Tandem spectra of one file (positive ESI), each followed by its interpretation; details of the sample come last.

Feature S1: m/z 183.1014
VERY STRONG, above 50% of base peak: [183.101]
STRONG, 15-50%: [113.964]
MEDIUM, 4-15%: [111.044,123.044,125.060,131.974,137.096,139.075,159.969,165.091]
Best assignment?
Likely formula C10H14O3 ([M+H]+, ion C10H15O3+). RT = 3.1 min.
Assigned peaks: 183.101 = C10H15O3+ (precursor); 165.091 = C10H13O2+ loss of H2O; 139.075 = C8H11O2+ loss of C2H4O; 137.096 = C9H13O+ loss of CH2O2; 125.060 = C7H9O2+ loss of C3H6O; 123.044 = C7H7O2+ loss of C3H8O; 111.044 = C6H7O2+ loss of C4H8O

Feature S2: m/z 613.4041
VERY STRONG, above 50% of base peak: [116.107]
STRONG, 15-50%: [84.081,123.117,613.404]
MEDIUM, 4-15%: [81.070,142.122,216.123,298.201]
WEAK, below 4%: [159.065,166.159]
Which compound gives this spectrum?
Ion formula probably C32H57N2O9+. RT = 3.1 min.
Assigned peaks: 613.404 = C32H57N2O9+ (precursor); 298.201 = C16H28NO4+; 216.123 = C10H18NO4+; 142.122 = C8H16NO+; 123.117 = C9H15+; 116.107 = C6H14NO+; 84.081 = C5H10N+; 81.070 = C6H9+

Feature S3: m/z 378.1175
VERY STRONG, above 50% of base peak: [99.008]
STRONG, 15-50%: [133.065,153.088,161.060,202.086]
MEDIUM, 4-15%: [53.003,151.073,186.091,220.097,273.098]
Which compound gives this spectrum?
Ion formula probably C18H20NO8+. RT = 3.1 min.
Ranked candidates for C18H19NO8 [M+H]+: CCCc1cc(=O)oc2cc(OCC(=O)NC(CC(=O)O)C(=O)O)ccc12 10%; not listed 90%
Assigned peaks: 220.097 = C12H14NO3+ loss of C6H6O5; 202.086 = C12H12NO2+ loss of C6H8O6; 186.091 = C12H12NO+ loss of C6H8O7; 161.060 = C10H9O2+; 133.065 = C9H9O+; 99.008 = C4H3O3+; 53.003 = C3HO+

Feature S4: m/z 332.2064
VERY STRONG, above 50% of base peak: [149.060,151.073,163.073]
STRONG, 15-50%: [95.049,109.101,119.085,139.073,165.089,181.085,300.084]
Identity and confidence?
Ion formula probably C16H30NO6+. This scan alone may not settle the call. RT = 3.2 min.
Assigned peaks: 181.085 = C10H13O3+ loss of C6H17NO3; 149.060 = C9H9O2+ loss of C7H21NO4; 119.085 = C9H11+; 109.101 = C8H13+; 95.049 = C6H7O+

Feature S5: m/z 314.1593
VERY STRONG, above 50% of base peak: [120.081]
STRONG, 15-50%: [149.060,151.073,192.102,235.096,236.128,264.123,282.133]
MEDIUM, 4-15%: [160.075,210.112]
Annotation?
Likely formula C15H23NO6 ([M+H]+, ion C15H24NO6+). RT = 3.2 min.
Assigned peaks: 282.133 = C14H20NO5+ loss of CH4O; 264.123 = C14H18NO4+ loss of CH6O2; 236.128 = C13H18NO3+ loss of C2H6O3; 235.096 = C13H15O4+ loss of C2H9NO2; 210.112 = C11H16NO3+ loss of C4H8O3; 192.102 = C11H14NO2+ loss of C4H10O4; 160.075 = C10H10NO+ loss of C5H14O5; 149.060 = C9H9O2+ loss of C6H15NO4; 120.081 = C8H10N+ loss of C7H14O6

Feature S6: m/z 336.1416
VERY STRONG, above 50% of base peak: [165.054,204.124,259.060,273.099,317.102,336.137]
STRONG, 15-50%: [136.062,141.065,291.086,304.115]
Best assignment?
Neutral losses: CH4O to 304.115. Fragments with one fitting formula: 141.065 C6H9N2O2+, 136.062 C5H6N5+. RT = 3.2 min

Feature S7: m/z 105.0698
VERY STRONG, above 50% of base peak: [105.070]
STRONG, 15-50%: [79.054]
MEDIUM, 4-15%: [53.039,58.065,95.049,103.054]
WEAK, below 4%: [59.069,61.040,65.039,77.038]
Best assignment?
Composition C8H9+; not identified further. RT = 3.2 min

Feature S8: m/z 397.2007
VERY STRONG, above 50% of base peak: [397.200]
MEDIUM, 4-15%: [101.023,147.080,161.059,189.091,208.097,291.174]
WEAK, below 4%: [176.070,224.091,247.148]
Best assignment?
Ion formula probably C24H29O5+. RT = 3.2 min.
Assigned peaks: 397.200 = C24H29O5+ (precursor); 291.174 = C21H23O+ loss of C3H6O4; 247.148 = C19H19+ loss of C5H10O5; 189.091 = C12H13O2+; 161.059 = C10H9O2+; 147.080 = C10H11O+; 101.023 = C4H5O3+

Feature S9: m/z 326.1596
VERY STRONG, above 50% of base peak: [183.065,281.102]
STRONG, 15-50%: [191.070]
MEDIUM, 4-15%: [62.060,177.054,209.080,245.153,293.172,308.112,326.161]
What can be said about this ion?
Ion formula probably C16H24NO6+. RT = 3.2 min.
Assigned peaks: 326.161 = C16H24NO6+ (precursor); 281.102 = C14H17O6+ loss of C2H7N; 209.080 = C11H13O4+ loss of C5H11NO2; 191.070 = C11H11O3+ loss of C5H13NO3; 183.065 = C9H11O4+ loss of C7H13NO2; 177.054 = C10H9O3+ loss of C6H15NO3; 62.060 = C2H8NO+

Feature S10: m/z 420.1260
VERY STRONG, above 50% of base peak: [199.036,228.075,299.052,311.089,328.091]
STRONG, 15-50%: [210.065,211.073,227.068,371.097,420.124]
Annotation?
Formula candidates: C18H23NNaO9+ (score 0.47, explains 91%); C13H27NO12P+ (score 0.37, explains 97%). RT = 3.2 min

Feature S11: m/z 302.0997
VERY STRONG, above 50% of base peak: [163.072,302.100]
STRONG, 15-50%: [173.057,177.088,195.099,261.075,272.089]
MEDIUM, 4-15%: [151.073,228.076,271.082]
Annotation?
Likely formula C14H17NO5 ([M+Na]+, ion C14H17NNaO5+). RT = 3.3 min.
Ranked candidates for C14H17NO5 [M+Na]+: C=C1C(O)C2(C(=O)N1OC)C(=CCC)C=CC(=O)C2O 27%; C=C1C2OC3CC(=O)C(O)C2(C(=O)N1OC)C3C=CC 6%; C=C1C2OC3(O)CC4OC3C2(C(=O)N1OC)C4C=CC 5%; not listed 62%
Assigned peaks: 302.100 = C14H17NNaO5+ (precursor); 272.089 = C13H15NNaO4+ loss of CH2O; 271.082 = C13H14NNaO4+•; 261.075 = C14H13O5+ loss of H4NNa; 228.076 = C12H13NaO3+•; 177.088 = C9H14NaO2+ loss of C5H3NO3; 173.057 = C9H10NaO2+ loss of C5H7NO3; 163.072 = C8H12NaO2+ loss of C6H5NO3; 151.073 = C7H12NaO2+ loss of C7H5NO3

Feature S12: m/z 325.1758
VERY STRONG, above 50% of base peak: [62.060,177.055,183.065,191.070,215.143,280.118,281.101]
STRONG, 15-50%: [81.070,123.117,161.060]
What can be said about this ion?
Ion formula probably C16H25N2O5+. This scan alone may not settle the call. RT = 3.3 min.
Assigned peaks: 280.118 = C14H18NO5+ loss of C2H7N; 215.143 = C15H19O+ loss of CH6N2O4; 191.070 = C11H11O3+ loss of C5H14N2O2; 183.065 = C9H11O4+ loss of C7H14N2O; 177.055 = C10H9O3+ loss of C6H16N2O2; 161.060 = C10H9O2+ loss of C6H16N2O3; 123.117 = C9H15+; 81.070 = C6H9+; 62.060 = C2H8NO+

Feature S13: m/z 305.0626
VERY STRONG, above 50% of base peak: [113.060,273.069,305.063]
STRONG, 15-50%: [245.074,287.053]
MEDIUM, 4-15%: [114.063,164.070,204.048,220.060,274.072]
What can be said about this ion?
Composition C13H14NaO7+; not identified further. Another ion of the same compound would help confirm this. RT = 3.3 min

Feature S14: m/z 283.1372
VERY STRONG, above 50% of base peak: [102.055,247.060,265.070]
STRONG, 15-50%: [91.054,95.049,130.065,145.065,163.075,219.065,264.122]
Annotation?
Fragments with one fitting formula: 102.055 C4H8NO2+, 95.049 C6H7O+, 91.054 C7H7+. RT = 3.3 min

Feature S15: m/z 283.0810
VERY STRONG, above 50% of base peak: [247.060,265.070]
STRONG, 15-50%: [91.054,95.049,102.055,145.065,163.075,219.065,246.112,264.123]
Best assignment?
Ion formula probably C13H15O7+. RT = 3.3 min.
Assigned peaks: 265.070 = C13H13O6+ loss of H2O; 247.060 = C13H11O5+ loss of 2 H2O; 219.065 = C12H11O4+ loss of CH2O2 + H2O; 163.075 = C10H11O2+ loss of C3H4O5; 145.065 = C10H9O+ loss of C3H6O6; 95.049 = C6H7O+ loss of C7H8O6; 91.054 = C7H7+ loss of C6H8O7

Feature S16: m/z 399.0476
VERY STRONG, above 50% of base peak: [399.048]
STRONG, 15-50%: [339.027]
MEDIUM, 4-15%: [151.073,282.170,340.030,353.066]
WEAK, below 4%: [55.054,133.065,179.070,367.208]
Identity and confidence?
Neutral losses: C2H4O2 to 339.027. Fragments with one fitting formula: 55.054 C4H7+. RT = 3.3 min

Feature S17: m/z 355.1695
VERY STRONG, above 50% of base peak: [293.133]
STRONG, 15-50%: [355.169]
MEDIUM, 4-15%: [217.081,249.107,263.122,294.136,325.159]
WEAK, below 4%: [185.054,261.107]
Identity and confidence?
Ion formula probably C12H24N6NaO5+. RT = 3.3 min.
Ranked candidates for C12H24N6O5 [M+Na]+: COCN(COC)c1nc(NCO)nc(N(COC)COC)n1 20%; COCNc1nc(N(CO)COC)nc(N(COC)COC)n1 15%; not listed 65%
Assigned peaks: 355.169 = C12H24N6NaO5+ (precursor); 325.159 = C11H22N6NaO4+ loss of CH2O; 293.133 = C10H18N6NaO3+ loss of C2H6O2; 263.122 = C9H16N6NaO2+ loss of C3H8O3; 249.107 = C8H14N6NaO2+ loss of C4H10O3

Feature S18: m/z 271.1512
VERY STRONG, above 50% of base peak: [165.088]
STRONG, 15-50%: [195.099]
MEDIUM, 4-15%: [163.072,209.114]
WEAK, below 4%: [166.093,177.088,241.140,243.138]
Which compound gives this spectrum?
Ion formula probably C12H24NaO5+. Another ion of the same compound would help confirm this. RT = 3.3 min.
Assigned peaks: 209.114 = C10H18NaO3+ loss of C2H6O2; 195.099 = C9H16NaO3+ loss of C3H8O2; 165.088 = C8H14NaO2+ loss of C4H10O3

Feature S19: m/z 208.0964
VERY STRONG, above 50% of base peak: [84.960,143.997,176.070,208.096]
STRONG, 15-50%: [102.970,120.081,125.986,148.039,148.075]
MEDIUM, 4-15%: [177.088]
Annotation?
Composition C11H14NO3+; not identified further. This scan alone may not settle the call. RT = 3.3 min

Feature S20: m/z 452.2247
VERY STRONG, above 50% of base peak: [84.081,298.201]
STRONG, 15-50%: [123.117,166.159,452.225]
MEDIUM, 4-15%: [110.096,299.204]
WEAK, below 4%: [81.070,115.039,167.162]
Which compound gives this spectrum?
Tentatively COC(=O)CCC(=O)OCCN1C(C)(C)CC(OC(=O)CCC(=O)OC)CC1(C)C (C21H35NO8, [M+Na]+). RT = 3.3 min.
Ranked candidates for C21H35NO8 [M+Na]+: COC(=O)CCC(=O)OCCN1C(C)(C)CC(OC(=O)CCC(=O)OC)CC1(C)C 52%; not listed 48%
Assigned peaks: 452.225 = C21H35NNaO8+ (precursor); 298.201 = C16H28NO4+ loss of C5H7NaO4; 166.159 = C11H20N+; 123.117 = C9H15+; 110.096 = C7H12N+; 84.081 = C5H10N+

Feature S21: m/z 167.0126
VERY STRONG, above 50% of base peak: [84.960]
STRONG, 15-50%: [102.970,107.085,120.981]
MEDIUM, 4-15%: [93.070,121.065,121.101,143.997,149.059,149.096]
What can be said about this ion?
Reads as inorganic or metal-containing ion. This scan alone may not settle the call. RT = 3.4 min

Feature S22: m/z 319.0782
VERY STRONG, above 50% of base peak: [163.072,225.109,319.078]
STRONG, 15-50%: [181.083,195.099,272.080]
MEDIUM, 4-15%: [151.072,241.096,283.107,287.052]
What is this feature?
Ion formula probably C14H16NaO7+. RT = 3.4 min

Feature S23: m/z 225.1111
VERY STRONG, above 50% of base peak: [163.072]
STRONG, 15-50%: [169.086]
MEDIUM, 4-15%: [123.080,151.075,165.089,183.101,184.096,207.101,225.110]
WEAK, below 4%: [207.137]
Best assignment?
Composition C12H17O4+; not identified further. This scan alone may not settle the call. Much of the strong signal is not assigned to this ion. RT = 3.4 min

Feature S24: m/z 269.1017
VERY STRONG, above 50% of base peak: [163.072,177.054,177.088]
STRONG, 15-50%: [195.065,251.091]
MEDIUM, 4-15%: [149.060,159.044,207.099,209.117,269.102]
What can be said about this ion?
Likely formula C13H16O6 ([M+H]+, ion C13H17O6+). RT = 3.4 min.
Ranked candidates for C13H16O6 [M+H]+: genipin 10-acetate, COC(=O)C1=COC(O)C2C(COC(C)=O)=CCC12 10%; COC(=O)C1C(C(=O)OC)C2(C)OC(=O)C=C(C)C12 3%; not listed 87%
Assigned peaks: 269.102 = C13H17O6+ (precursor); 251.091 = C13H15O5+ loss of H2O; 195.065 = C10H11O4+ loss of C3H6O2; 177.054 = C10H9O3+ loss of C3H8O3; 159.044 = C10H7O2+ loss of C3H10O4; 149.060 = C9H9O2+ loss of C4H8O4

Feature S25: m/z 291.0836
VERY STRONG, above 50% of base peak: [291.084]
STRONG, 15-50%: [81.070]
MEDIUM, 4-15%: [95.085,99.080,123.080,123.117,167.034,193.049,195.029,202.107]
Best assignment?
Fragments with one fitting formula: 123.117 C9H15+, 123.080 C8H11O+, 99.080 C6H11O+, 95.085 C7H11+, 81.070 C6H9+. RT = 3.4 min

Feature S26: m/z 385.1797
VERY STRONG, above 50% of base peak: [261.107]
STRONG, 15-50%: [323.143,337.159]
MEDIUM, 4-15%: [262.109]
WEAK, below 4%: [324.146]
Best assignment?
Ion formula probably C13H26N6NaO6+. RT = 3.4 min.
Ranked candidates for C13H26N6O6 [M+Na]+: COCN(COC)c1nc(N(CO)CO)nc(N(COC)COC)n1 32%; COCN(CO)c1nc(N(CO)COC)nc(N(COC)COC)n1 12%; not listed 56%
Assigned peaks: 337.159 = C12H22N6NaO4+ loss of CH4O2; 323.143 = C11H20N6NaO4+ loss of C2H6O2; 261.107 = C8H15N5O5+•

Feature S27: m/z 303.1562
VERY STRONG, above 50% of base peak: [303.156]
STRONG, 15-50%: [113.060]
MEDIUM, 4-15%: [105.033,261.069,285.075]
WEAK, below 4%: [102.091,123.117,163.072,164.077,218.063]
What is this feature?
Ion formula probably C16H24NaO4+. Another ion of the same compound would help confirm this. RT = 3.4 min.
Assigned peaks: 303.156 = C16H24NaO4+ (precursor); 163.072 = C8H12NaO2+ loss of C8H12O2; 123.117 = C9H15+ loss of C7H9NaO4; 113.060 = C6H9O2+ loss of C10H15NaO2; 105.033 = C7H5O+ loss of C9H19NaO3

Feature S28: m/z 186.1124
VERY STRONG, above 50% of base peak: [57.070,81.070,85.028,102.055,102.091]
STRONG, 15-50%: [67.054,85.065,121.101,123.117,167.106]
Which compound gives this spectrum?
Likely formula C9H15NO3 ([M+H]+, ion C9H16NO3+). RT = 3.4 min.
Ranked candidates for C9H15NO3 [M+H]+: CC(=O)CC(=O)NC(=O)CC(C)C (in silico) 7%; 2-methyl-N-(3-oxobutanoyl)butanamide, CCC(C)C(=O)NC(=O)CC(C)=O 6%; N-(3-oxobutanoyl)pentanamide, CCCCC(=O)NC(=O)CC(C)=O 4%; not listed 83%
Assigned peaks: 102.091 = C5H12NO+ loss of C4H4O2; 102.055 = C4H8NO2+ loss of C5H8O; 85.065 = C5H9O+ loss of C4H7NO2; 85.028 = C4H5O2+ loss of C5H11NO; 81.070 = C6H9+ loss of C3H7NO3; 67.054 = C5H7+ loss of C4H9NO3; 57.070 = C4H9+ loss of C5H7NO3

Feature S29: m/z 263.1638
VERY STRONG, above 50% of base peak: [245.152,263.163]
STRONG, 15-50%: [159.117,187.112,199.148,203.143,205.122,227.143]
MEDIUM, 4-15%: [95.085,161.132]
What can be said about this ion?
Likely formula C16H22O3 ([M+H]+, ion C16H23O3+). RT = 3.4 min.
Assigned peaks: 263.163 = C16H23O3+ (precursor); 245.152 = C16H21O2+ loss of H2O; 227.143 = C16H19O+ loss of 2 H2O; 205.122 = C13H17O2+ loss of C3H6O; 203.143 = C14H19O+ loss of C2H4O2; 199.148 = C15H19+ loss of CH2O2 + H2O; 187.112 = C13H15O+ loss of C3H8O2; 161.132 = C12H17+ loss of C4H6O3; 159.117 = C12H15+ loss of C4H8O3; 95.085 = C7H11+ loss of C9H12O3

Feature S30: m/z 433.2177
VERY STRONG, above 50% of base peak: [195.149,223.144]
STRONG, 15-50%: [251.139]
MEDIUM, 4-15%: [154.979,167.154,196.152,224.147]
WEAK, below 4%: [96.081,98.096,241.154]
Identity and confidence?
Formula candidates: C20H37N2O4S2+ (score 0.19, explains 90%). Fragments with one fitting formula: 167.154 C10H19N2+. RT = 3.4 min

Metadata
Organism: Alternaria
Instrument: Q Exactive
Method: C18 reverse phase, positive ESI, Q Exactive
Time: 3 weeks
Material: fungal culture extract
Extract: ethyl acetate
Project: Chemical and Genetic Fungal Diversity
